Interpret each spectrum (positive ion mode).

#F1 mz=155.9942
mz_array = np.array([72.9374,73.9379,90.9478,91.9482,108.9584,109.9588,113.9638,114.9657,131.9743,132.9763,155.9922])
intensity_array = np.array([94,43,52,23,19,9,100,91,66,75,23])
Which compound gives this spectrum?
Reads as inorganic or metal-containing ion. RT = 12.0 min

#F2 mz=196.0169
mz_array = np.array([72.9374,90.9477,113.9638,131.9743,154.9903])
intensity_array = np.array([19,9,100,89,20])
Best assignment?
Reads as inorganic or metal-containing ion. RT = 12.2 min

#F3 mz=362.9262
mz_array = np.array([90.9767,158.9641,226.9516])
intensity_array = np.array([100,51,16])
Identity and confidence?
Reads as salt cluster ion (C5H5O10Na6+). RT = 11.8 min

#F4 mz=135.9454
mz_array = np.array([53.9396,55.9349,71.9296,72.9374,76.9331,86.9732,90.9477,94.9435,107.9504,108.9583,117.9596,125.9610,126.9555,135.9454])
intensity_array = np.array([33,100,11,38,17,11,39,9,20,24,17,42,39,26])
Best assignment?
Reads as inorganic or metal-containing ion. RT = 12.4 min

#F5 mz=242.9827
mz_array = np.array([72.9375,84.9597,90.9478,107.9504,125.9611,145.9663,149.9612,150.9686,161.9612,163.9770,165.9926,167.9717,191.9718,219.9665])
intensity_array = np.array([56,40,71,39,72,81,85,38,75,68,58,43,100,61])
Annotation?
Reads as inorganic or metal-containing ion. RT = 12.1 min

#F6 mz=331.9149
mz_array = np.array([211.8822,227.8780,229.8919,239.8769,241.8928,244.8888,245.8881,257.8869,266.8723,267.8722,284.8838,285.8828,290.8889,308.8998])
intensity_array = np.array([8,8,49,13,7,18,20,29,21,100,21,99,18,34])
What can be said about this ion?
Reads as inorganic or metal-containing ion. RT = 11.9 min

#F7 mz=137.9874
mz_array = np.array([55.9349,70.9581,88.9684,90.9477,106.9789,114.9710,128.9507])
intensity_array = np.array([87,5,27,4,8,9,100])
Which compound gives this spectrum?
Reads as inorganic or metal-containing ion. RT = 12.3 min

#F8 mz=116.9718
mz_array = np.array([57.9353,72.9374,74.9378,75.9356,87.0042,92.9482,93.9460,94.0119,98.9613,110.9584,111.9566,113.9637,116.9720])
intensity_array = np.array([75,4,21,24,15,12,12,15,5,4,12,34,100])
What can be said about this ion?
Reads as inorganic or metal-containing ion. RT = 11.8 min

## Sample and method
Species: Homo sapiens
Mass spectrometer: Q Exactive
Preparation in this study: Positive mode LC-MS/MS on Q Exactive with C8, C18 or polar C18 columns.
Study design: Plasma and cerebrospinal fluid from people with HIV-associated neurocognitive disorder were analysed on a Q Exactive with three different LC columns (C8, C18, polar C18). The design is a column comparison test rather than a biological comparison.
Sample: method: positive mode, polar C18 column, Q Exactive
Title: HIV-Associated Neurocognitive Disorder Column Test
